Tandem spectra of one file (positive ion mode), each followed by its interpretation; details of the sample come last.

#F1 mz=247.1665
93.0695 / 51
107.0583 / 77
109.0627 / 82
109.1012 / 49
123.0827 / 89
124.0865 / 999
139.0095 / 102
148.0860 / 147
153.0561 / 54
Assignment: Tentative composition C12H19N6+. Confidence 0.74. Retention 8.2 min.
Fragment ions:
  148.0860: C8H10N3+ (loss of C4H9N3)
  109.1012: C8H13+
  93.0695: C7H9+

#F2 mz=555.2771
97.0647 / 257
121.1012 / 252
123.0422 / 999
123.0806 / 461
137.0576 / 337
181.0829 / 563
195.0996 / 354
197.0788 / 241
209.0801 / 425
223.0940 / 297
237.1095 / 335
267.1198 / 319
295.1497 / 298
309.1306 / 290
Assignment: Small ions: 97.0647 C6H9O+. No formula scored well. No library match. Retention 7.1 min.

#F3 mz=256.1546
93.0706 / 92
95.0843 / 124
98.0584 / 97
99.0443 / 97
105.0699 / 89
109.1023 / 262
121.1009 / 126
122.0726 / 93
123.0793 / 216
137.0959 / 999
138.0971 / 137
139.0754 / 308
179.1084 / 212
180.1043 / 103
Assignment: Tentative composition C13H22NO4+. This spectrum alone may not be enough to confirm it. Confidence 0.54. Retention 11.4 min.
Fragment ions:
  139.0754: C8H11O2+
  105.0699: C8H9+
  99.0443: C5H7O2+
  93.0706: C7H9+

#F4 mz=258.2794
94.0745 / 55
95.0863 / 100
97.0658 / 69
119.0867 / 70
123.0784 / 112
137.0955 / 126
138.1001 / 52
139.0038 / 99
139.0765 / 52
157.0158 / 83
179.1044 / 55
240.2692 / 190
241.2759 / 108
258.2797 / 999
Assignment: Tentative composition C16H36NO+. Retention 6.3 min.

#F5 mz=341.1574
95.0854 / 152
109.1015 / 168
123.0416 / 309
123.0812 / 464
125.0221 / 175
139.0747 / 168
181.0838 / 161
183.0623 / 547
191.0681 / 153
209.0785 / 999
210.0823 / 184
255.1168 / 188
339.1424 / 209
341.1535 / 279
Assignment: Tentative composition C15H26NaO7+. This spectrum alone may not be enough to confirm it. Confidence 0.59. Retention 8.9 min.
Fragment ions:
  341.1535: C15H26NaO7+ (precursor)
  191.0681: C9H12NaO3+
  139.0747: C8H11O2+
  109.1015: C8H13+
  95.0854: C7H11+

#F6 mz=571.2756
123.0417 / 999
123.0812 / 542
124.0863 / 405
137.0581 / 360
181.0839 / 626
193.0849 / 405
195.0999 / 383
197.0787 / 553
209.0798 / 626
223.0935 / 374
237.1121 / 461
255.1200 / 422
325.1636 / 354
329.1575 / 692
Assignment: No formula scored well. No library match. Retention 10.3 min.

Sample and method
Mass spectrometer: maXis
Method: RP-HPLC C18, LC-MS/MS, maXis
Run type: blank
Project: HE test - plasma - untargeted MS
Tags: human, plasma
